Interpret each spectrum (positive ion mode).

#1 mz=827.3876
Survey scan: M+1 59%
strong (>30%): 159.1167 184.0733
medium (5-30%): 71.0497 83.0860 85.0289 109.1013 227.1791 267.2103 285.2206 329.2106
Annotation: By mass alone: 159.1167 C12H15+, 109.1013 C8H13+, 85.0289 C4H5O2+, 83.0860 C6H11+, 71.0497 C4H7O+. Retention time: 13.7 min. Collision energy 30.

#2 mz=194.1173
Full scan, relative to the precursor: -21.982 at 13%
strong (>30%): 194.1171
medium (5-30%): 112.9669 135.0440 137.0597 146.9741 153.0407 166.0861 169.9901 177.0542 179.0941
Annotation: Tentative composition C11H16NO2+. Retention time: 13.7 min. Collision energy 30.

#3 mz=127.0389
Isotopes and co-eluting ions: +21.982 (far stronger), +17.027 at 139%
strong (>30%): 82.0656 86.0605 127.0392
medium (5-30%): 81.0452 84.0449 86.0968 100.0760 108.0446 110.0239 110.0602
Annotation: By mass alone: 81.0452 C4H5N2+. Retention time: 13.6 min. Collision energy 30.

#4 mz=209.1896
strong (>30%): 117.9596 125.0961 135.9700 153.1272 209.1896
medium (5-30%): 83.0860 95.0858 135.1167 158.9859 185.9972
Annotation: Losses from the precursor: C4H8 to 153.1272. By mass alone: 135.1167 C10H15+, 125.0961 C8H13O+, 95.0858 C7H11+, 83.0860 C6H11+. The spectrum may be mixed. Retention time: 13.8 min. Collision energy 30.

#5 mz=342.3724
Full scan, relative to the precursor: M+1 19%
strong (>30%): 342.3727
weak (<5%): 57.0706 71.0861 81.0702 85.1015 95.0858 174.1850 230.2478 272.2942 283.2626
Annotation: By mass alone: 174.1850 C10H24NO+, 95.0858 C7H11+, 85.1015 C6H13+, 81.0702 C6H9+, 71.0861 C5H11+, 57.0706 C4H9+. Retention time: 13.7 min. Collision energy 30.

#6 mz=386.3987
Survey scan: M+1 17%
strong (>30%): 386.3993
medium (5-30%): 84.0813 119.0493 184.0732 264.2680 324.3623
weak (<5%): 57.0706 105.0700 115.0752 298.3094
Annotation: By mass alone: 115.0752 C6H11O2+, 105.0700 C8H9+, 84.0813 C5H10N+, 57.0706 C4H9+. Often a marker: 84.0813 (lysine or pipecolate immonium); isomers are possible. Retention time: 13.7 min. Collision energy 30.

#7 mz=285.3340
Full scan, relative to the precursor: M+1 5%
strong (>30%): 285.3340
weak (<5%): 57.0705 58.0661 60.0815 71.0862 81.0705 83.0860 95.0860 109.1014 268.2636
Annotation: By mass alone: 83.0860 C6H11+, 81.0705 C6H9+, 71.0862 C5H11+, 60.0815 C3H10N+, 57.0705 C4H9+. Retention time: 13.7 min. Collision energy 30.

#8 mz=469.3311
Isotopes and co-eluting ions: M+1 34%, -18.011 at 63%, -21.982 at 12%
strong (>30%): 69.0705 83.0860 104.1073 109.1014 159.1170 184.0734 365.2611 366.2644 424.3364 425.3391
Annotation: By mass alone: 159.1170 C12H15+, 109.1014 C8H13+, 104.1073 C5H14NO+, 83.0860 C6H11+, 69.0705 C5H9+. Often a marker: 104.1073 (choline); isomers are possible. Retention time: 13.7 min. Collision energy 30.

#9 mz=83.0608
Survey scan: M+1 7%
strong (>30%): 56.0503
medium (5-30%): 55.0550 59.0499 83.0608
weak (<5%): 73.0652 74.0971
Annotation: [M+H]+ of C4H6N2; best candidate, uncertain: Fomepizole, Cc1cn[nH]c1. Likely class: Azoles. Confidence 0.53. Retention time: 13.7 min. Collision energy 30.
Possible structures for C4H6N2 [M+H]+ (probability): Fomepizole, Cc1cn[nH]c1: 0.53 | 4-methylimidazole, Cc1cnc[nH]1: 0.06 | N-methylpyrazole, Cn1cccn1: 0.03 | something else: 0.38
Peaks: 56.0503 C3H6N+ | 83.0608 C4H7N2+ (precursor)

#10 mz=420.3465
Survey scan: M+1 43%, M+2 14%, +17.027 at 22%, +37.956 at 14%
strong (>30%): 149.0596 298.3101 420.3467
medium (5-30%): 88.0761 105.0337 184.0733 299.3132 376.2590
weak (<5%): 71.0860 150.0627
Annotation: Tentative composition C26H46NO3+. Confidence 0.60. Retention time: 13.7 min. Collision energy 30.
Peaks: 88.0761 C4H10NO+ | 105.0337 C7H5O+ | 149.0596 C9H9O2+ | 298.3101 C19H40NO+ | 420.3467 C26H46NO3+ (precursor)

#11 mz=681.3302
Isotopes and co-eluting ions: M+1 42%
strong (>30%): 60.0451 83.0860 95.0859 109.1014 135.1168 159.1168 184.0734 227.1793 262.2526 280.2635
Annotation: By mass alone: 159.1168 C12H15+, 135.1168 C10H15+, 109.1014 C8H13+, 95.0859 C7H11+, 83.0860 C6H11+, 60.0451 C2H6NO+. Retention time: 13.7 min. Collision energy 30.

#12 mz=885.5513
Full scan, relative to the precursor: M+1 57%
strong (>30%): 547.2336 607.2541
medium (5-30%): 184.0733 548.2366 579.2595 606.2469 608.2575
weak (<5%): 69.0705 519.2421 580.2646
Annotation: Tentatively Pheophytin-b, C=Cc1c(C)c2cc3nc(c4c5[nH]c(cc6nc(cc1[nH]2)C(C=O)=C6CC)c(C)c5C(=O)C4C(=O)OC)C(CCC(=O)OCC=C(C)CCCC(C)CCCC(C)CCCC(C)C)C3C or a related isomer (C55H72N4O6, [M+H]+). Likely class: Tetrapyrroles and derivatives. Confidence 0.65. Retention time: 13.7 min. Collision energy 30.
Possible structures for C55H72N4O6 [M+H]+ (probability): Pheophytin-b, C=Cc1c(C)c2cc3nc(c4c5[nH]c(cc6nc(cc1[nH]2)C(C=O)=C6CC)c(C)c5C(=O)C4C(=O)OC)C(CCC(=O)OCC=C(C)CCCC(C)CCCC(C)CCCC(C)C)C3C: 0.65 | something else: 0.35
Peaks: 184.0733 C9H12O4+• | 547.2336 C33H31N4O4+ | 579.2595 C34H35N4O5+ | 606.2469 C35H34N4O6+• | 607.2541 C35H35N4O6+

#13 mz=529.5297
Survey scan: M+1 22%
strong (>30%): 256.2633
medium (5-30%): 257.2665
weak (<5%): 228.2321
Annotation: Candidate ion formulas, none certain: C32H69N2O3+ (76% of fragment height). Top candidate: [M+H]+ of C32H68N2O3. Retention time: 13.6 min. Collision energy 30.

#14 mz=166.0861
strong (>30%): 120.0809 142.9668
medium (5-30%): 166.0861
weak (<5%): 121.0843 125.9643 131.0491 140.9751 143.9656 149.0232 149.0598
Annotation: Likely Phenylalanine, NC(Cc1ccccc1)C(=O)O (C9H11NO2, [M+H]+). Likely class: Carboxylic acids and derivatives. Confidence 0.88. The spectrum may be mixed. Retention time: 13.6 min. Collision energy 30.
Possible structures for C9H11NO2 [M+H]+ (probability): Phenylalanine, NC(Cc1ccccc1)C(=O)O: 0.88 | something else: 0.12
Peaks: 120.0809 C8H10N+ phenylalanine immonium | 166.0861 C9H12NO2+ (precursor)

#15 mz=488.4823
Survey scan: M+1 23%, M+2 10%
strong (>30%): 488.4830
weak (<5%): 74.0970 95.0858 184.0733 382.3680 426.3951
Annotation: By mass alone: 95.0858 C7H11+, 74.0970 C4H12N+. Retention time: 13.6 min. Collision energy 30.

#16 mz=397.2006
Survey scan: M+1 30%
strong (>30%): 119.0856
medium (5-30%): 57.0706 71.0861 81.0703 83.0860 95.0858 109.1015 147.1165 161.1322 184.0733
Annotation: Composition C24H29O5+; not identified further. A better scan would help confirm this. Confidence 0.94. Retention time: 13.6 min. Collision energy 30.
Peaks: 57.0706 C4H9+ | 71.0861 C5H11+ | 81.0703 C6H9+ | 83.0860 C6H11+ | 95.0858 C7H11+ | 109.1015 C8H13+ | 119.0856 C9H11+ | 147.1165 C11H15+ | 161.1322 C12H17+ | 184.0733 C9H12O4+•

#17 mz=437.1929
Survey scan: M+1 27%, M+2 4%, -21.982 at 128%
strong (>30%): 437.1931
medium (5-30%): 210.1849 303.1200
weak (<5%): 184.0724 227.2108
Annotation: Tentative composition C24H30NaO6+. A better scan would help confirm this. Retention time: 13.7 min. Collision energy 30.

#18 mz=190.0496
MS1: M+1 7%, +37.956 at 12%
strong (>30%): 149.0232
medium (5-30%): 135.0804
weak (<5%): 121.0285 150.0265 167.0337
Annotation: Tentative composition C10H8NO3+. Confidence 0.57. Retention time: 13.7 min. Collision energy 30.
Peaks: 149.0232 C8H5O3+

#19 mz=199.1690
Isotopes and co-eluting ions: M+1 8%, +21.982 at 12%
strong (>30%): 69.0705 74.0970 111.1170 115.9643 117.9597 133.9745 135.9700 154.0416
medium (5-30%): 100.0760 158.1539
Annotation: Composition C12H23O2+; not identified further. Much of the strong signal is not assigned to this ion. Retention time: 13.7 min. Collision energy 30.

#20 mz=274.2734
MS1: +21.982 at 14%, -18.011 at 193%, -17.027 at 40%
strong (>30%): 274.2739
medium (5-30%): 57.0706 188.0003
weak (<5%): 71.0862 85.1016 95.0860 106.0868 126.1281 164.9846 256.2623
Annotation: Composition C16H36NO2+; not identified further. Confidence 1.00. Retention time: 13.6 min. Collision energy 30.
Peaks: 57.0706 C4H9+ | 71.0862 C5H11+ | 85.1016 C6H13+ | 95.0860 C7H11+ | 274.2739 C16H36NO2+ (precursor)

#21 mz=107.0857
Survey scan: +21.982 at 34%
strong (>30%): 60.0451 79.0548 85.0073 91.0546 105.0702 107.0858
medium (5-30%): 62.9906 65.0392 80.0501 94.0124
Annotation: Composition C8H11+; not identified further. May be an in-source fragment. Retention time: 13.7 min. Collision energy 30.

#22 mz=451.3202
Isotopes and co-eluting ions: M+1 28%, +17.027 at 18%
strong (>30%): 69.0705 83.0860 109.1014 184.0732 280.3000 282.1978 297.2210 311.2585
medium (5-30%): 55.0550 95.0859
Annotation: By mass alone: 109.1014 C8H13+, 95.0859 C7H11+, 83.0860 C6H11+, 69.0705 C5H9+. Retention time: 13.7 min. Collision energy 30.

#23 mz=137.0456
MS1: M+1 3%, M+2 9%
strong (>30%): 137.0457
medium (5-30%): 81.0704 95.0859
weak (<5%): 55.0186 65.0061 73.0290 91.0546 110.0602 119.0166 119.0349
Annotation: Composition C5H5N4O+; not identified further. Retention time: 13.7 min. Collision energy 30.

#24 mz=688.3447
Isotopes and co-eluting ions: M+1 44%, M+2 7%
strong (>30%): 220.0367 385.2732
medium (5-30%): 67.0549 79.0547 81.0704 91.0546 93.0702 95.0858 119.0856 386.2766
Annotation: Tentative composition C33H55NO12P+. Confidence 0.69. Retention time: 13.6 min. Collision energy 30.
Possible structures for C33H54NO12P [M+H]+ (probability): CCC=CCC=CCC=CCC=CCC=CCC=CCCC(=O)OC(CO)COP(=O)(O)OCCNCC1(O)OCC(O)C(O)C1O: 0.30 | CCC=CCC=CCC=CCC=CCC=CCC=CCCC(=O)OCC(O)COP(=O)(O)OCCNCC1(O)OCC(O)C(O)C1O: 0.20 | something else: 0.50
Peaks: 67.0549 C5H7+ | 79.0547 C6H7+ | 81.0704 C6H9+ | 91.0546 C7H7+ | 93.0702 C7H9+ | 95.0858 C7H11+ | 119.0856 C9H11+ | 220.0367 C7H11NO5P+

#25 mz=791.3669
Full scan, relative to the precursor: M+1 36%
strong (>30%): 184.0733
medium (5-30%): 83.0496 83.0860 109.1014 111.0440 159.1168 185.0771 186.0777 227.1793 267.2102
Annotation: By mass alone: 159.1168 C12H15+, 111.0440 C6H7O2+, 109.1014 C8H13+, 83.0860 C6H11+, 83.0496 C5H7O+. Retention time: 13.7 min. Collision energy 30.

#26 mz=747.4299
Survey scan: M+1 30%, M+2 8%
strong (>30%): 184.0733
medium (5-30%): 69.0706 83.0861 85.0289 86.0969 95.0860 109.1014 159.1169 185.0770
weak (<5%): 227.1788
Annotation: By mass alone: 159.1169 C12H15+, 109.1014 C8H13+, 95.0860 C7H11+, 86.0969 C5H12N+, 85.0289 C4H5O2+, 83.0861 C6H11+, 69.0706 C5H9+. Retention time: 13.7 min. Collision energy 30.

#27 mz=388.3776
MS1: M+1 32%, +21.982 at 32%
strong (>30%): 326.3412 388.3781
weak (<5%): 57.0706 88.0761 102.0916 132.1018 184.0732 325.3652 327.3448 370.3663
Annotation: Likely formula C23H49NO3 ([M+H]+, ion C23H50NO3+). Confidence 0.85. Retention time: 13.7 min. Collision energy 30.
Possible structures for C23H49NO3 [M+H]+ (probability): CCCCCCCCCCCCCCCCCN(CCO)CCOCCO (in silico): 0.20 | something else: 0.80
Peaks: 88.0761 C4H10NO+ | 102.0916 C5H12NO+ | 132.1018 C6H14NO2+ | 326.3412 C21H44NO+ | 388.3781 C23H50NO3+ (precursor)

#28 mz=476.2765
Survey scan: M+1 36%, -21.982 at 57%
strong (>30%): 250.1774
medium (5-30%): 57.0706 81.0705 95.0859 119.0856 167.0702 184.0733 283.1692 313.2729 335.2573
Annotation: Tentative composition C23H43NO7P+. This spectrum alone may not be enough to confirm it. Retention time: 13.7 min. Collision energy 30.

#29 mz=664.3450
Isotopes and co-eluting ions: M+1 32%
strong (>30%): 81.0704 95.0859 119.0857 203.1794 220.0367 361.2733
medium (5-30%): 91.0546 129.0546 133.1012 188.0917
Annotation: Likely formula C31H54NO12P ([M+H]+, ion C31H55NO12P+). Likely class: Glycerophospholipids. Confidence 0.87. Retention time: 13.7 min. Collision energy 30.
Possible structures for C31H54NO12P [M+H]+ (probability): CCCCCC=CCC=CCC=CCC=CCCCC(=O)OC(CO)COP(=O)(O)OCCNCC1(O)OCC(O)C(O)C1O (in silico): 0.15 | CCCCCC=CCC=CCC=CCC=CCCCC(=O)OCC(O)COP(=O)(O)OCCNCC1(O)OCC(O)C(O)C1O (in silico): 0.03 | something else: 0.82
Peaks: 81.0704 C6H9+ | 91.0546 C7H7+ | 95.0859 C7H11+ | 119.0857 C9H11+ | 129.0546 C6H9O3+ | 133.1012 C10H13+ | 188.0917 C8H14NO4+ | 203.1794 C15H23+ | 220.0367 C7H11NO5P+ | 361.2733 C23H37O3+

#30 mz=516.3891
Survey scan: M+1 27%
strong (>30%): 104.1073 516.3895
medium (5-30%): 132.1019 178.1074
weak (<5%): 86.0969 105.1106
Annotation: Tentative composition C28H54NO7+. Confidence 0.85. Retention time: 13.7 min. Collision energy 30.
Peaks: 104.1073 C5H14NO+ | 132.1019 C6H14NO2+ | 178.1074 C7H16NO4+ | 516.3895 C28H54NO7+ (precursor)

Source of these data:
Source: Mus musculus
Mass spectrometer: Thermo Q Exactive Orbitrap
Study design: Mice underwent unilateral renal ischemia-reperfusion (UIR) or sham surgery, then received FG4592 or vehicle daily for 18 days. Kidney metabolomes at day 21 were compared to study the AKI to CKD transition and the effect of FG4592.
Method: positive mode
Material: kidney
Strain: C57BL/6
Treatment: sham surgery
Time: day 21 after surgery
Study: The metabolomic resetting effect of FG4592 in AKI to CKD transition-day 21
